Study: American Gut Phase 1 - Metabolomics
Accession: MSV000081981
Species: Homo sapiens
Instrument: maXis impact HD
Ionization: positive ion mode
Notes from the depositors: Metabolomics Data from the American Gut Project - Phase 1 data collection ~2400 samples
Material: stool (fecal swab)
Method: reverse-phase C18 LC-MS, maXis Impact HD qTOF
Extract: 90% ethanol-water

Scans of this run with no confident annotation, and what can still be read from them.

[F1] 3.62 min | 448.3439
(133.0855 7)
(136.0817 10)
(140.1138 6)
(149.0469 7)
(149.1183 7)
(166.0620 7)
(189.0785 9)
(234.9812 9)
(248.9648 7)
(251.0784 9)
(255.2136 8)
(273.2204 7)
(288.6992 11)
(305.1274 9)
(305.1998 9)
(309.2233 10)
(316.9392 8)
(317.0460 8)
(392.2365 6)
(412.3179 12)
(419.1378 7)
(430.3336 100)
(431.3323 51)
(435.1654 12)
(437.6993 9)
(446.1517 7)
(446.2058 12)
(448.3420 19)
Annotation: Composition C27H46NO4+; not identified further. This scan alone may not settle the call.

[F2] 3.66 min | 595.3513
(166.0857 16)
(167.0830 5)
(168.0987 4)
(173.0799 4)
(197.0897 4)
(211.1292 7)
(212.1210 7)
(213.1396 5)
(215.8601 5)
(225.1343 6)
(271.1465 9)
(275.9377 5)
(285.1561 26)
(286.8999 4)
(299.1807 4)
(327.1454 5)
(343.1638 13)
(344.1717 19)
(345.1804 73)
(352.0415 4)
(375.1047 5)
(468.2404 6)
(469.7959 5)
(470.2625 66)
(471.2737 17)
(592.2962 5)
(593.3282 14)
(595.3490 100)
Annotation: Ion C33H47N4O6+, likely [M+H]+ of C33H46N4O6; structure open. This scan alone may not settle the call. Confidence 0.75.
Fragment ions: 595.3490: C33H47N4O6+ precursor | 471.2737: C28H39O6+ | 470.2625: C26H36N3O5+ | 345.1804: C19H25N2O4+ | 344.1717: C19H24N2O4+• | 343.1638: C19H23N2O4+ | 327.1454: C17H19N4O3+ | 299.1807: C23H23+ | 285.1561: C12H21N4O4+ | 271.1465: C21H19+ | 225.1343: C10H17N4O2+ | 211.1292: C7H19N2O5+ | 173.0799: C8H13O4+ | 166.0857: C9H12NO2+

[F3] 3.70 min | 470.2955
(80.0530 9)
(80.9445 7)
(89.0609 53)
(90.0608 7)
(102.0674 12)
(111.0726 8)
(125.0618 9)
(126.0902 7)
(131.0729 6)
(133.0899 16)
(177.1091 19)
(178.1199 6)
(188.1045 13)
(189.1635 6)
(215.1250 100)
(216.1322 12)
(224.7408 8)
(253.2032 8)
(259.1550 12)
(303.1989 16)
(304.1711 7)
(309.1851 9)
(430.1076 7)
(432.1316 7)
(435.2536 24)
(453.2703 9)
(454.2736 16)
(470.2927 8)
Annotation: Composition C21H44NO10+; not identified further. This scan alone may not settle the call.
